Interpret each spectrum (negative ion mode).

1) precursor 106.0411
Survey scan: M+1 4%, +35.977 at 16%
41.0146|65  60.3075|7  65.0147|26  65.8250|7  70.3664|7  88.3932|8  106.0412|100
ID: Ion C5H4N3-, likely [M-H]- of C5H5N3; structure open. tR 17.9 min. Energy setting: 77.
Possible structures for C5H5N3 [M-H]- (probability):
  5-ethynyl-1H-imidazol-2-amine, C#Cc1cnc(N)[nH]1 0.10
  CC(CC#N)=NC#N (in silico) 0.04
  other 0.86
Fragment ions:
  106.0412 = C5H4N3- precursor
  65.0147 = C3HN2- (C2H3N lost)

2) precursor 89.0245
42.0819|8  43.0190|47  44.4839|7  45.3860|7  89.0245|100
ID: The ion is C3H5O3-. A better scan would help confirm this. tR 17.9 min. Energy setting: 77.
Fragment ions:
  89.0245 = C3H5O3- precursor
  43.0190 = C2H3O- (CH2O2 lost)

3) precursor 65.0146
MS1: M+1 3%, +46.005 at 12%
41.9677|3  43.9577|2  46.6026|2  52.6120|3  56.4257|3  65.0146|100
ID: The ion is C3HN2-. A better scan would help confirm this. tR 17.9 min. Energy setting: 77.

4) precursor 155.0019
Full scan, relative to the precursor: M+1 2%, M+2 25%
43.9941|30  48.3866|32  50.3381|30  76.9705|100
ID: The ion is C3H7O5S-. A better scan would help confirm this. tR 17.9 min. Energy setting: 77.
Possible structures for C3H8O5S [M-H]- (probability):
  methyl 2,2-dihydroxyethanesulfonate, COS(=O)(=O)CC(O)O 0.12
  2-hydroxypropan-2-yl hydrogen sulfate, CC(C)(O)OS(=O)(=O)O 0.04
  2,3-dihydroxypropyl hydrogen sulfite, O=S(O)OCC(O)CO 0.03
  other 0.81
Fragment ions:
  76.9705 = CHO2S- (C2H6O3 lost)

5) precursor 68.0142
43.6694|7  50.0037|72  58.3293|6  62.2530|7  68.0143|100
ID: Ion C3H2NO-, likely [M-H]- of C3H3NO; structure open. A better scan would help confirm this. tR 17.9 min. Energy setting: 77.
Fragment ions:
  68.0143 = C3H2NO- precursor
  50.0037 = C3N- (H2O lost)

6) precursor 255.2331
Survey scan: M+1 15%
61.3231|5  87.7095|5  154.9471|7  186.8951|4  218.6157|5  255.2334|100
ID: The ion is C16H31O2-. A better scan would help confirm this. tR 17.9 min. Energy setting: 77.

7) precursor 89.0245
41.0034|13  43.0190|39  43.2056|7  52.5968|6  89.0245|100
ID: The ion is C3H5O3-. tR 17.9 min. Energy setting: 77.
Fragment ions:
  89.0245 = C3H5O3- precursor
  43.0190 = C2H3O- (CH2O2 lost)
  41.0034 = C2HO- (CH4O2 lost)

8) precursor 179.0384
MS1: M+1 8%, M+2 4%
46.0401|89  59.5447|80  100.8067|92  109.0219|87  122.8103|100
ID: Best ion formula, uncertain: C6H11O4S-. Another ion of the same compound would help confirm this. Much of the strong signal is not assigned to this ion. tR 17.9 min. Energy setting: 77.

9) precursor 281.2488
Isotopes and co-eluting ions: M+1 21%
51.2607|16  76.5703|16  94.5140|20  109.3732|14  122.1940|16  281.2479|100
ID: The ion is C18H33O2-. A better scan would help confirm this. tR 17.9 min. Energy setting: 77.

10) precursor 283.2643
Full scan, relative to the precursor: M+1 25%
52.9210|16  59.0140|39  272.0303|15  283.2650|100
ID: Ion C18H35O2-, likely [M-H]- of C18H36O2; structure open. tR 17.9 min. Energy setting: 77.
Possible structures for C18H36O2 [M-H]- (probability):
  Palmityl acetate, CCCCCCCCCCCCCCCCOC(C)=O 0.34
  other 0.66
Fragment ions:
  283.2650 = C18H35O2- precursor
  59.0140 = C2H3O2-

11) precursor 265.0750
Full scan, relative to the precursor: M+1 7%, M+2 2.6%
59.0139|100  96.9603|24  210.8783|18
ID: Ion C10H17O6S-, likely [M-H]- of C10H18O6S; structure open. tR 17.9 min. Energy setting: 77.
Fragment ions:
  96.9603 = HO4S-
  59.0139 = C2H3O2-

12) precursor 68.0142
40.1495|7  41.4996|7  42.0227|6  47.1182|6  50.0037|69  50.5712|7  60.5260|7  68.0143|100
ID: Ion C3H2NO-, likely [M-H]- of C3H3NO; structure open. A better scan would help confirm this. tR 18.0 min. Energy setting: 77.
Fragment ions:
  68.0143 = C3H2NO- precursor
  50.0037 = C3N- (H2O lost)

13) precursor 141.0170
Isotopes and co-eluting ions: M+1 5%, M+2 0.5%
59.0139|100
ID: Best ion formula, uncertain: C4H6NaO4-. Another ion of the same compound would help confirm this. tR 18.0 min. Energy setting: 77.
Fragment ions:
  59.0139 = C2H3O2- (C2H3NaO2 lost)

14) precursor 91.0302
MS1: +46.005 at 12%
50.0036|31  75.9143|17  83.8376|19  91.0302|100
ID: The ion is C5H3N2-. A better scan would help confirm this. tR 18.0 min. Energy setting: 77.

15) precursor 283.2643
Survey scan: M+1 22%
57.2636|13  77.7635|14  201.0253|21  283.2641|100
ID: The ion is C18H35O2-. A better scan would help confirm this. tR 18.0 min. Energy setting: 77.

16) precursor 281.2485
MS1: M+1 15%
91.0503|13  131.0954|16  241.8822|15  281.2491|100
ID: The ion is C18H33O2-. tR 18.0 min. Energy setting: 77.

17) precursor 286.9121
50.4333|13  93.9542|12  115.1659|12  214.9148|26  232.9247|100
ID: Reads as inorganic or metal-containing ion. A better scan would help confirm this. tR 18.0 min. Energy setting: 77.

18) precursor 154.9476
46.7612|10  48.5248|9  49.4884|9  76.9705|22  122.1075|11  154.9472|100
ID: Best ion formula, uncertain: C2H3O4S2-. A better scan would help confirm this. The spectrum may be mixed. tR 18.0 min. Energy setting: 77.

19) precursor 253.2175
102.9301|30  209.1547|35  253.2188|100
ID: The ion is C16H29O2-. A better scan would help confirm this. The spectrum may be mixed. tR 18.0 min. Energy setting: 77.
Fragment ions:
  253.2188 = C16H29O2- precursor
  209.1547 = C13H21O2- (C3H8 lost)

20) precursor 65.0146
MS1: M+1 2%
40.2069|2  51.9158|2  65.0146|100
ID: The ion is C3HN2-. A better scan would help confirm this. tR 18.0 min. Energy setting: 77.

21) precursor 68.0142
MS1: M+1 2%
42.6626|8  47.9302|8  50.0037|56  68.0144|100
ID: Ion C3H2NO-, likely [M-H]- of C3H3NO; structure open. A better scan would help confirm this. tR 18.0 min. Energy setting: 77.
Fragment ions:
  68.0144 = C3H2NO- precursor
  50.0037 = C3N- (H2O lost)

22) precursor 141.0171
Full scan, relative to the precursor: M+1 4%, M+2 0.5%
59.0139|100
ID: Best ion formula, uncertain: C4H6NaO4-. Another ion of the same compound would help confirm this. tR 18.0 min. Energy setting: 77.
Fragment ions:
  59.0139 = C2H3O2- (C2H3NaO2 lost)

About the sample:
Organism or sample type: Escherichia coli
Instrument: Thermo Orbitrap Exploris 240
Strain: clinical isolate
Treatment: untreated growth control
Time: 4 h
Material: bacterial cell pellet
Project: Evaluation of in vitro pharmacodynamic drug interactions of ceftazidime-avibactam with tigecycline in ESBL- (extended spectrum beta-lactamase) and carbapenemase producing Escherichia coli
